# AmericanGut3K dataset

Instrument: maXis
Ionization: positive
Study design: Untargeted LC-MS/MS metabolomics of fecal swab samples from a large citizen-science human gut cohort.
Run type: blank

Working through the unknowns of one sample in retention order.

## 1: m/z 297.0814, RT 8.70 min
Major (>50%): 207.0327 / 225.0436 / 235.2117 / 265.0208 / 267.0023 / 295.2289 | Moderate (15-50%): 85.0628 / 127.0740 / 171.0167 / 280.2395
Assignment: No confident match or formula.

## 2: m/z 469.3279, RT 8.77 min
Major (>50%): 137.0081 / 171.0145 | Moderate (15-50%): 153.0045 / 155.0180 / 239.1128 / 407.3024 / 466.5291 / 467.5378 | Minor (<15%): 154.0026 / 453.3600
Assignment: Ion formula C28H46NaO4+; adduct and structure open. This ion alone may not settle the call. Some main peaks are unassigned, so the spectrum may be mixed.

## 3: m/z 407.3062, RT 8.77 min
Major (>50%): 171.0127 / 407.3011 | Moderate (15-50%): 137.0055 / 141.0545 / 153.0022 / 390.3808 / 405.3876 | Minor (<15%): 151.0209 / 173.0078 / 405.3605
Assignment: No annotation.
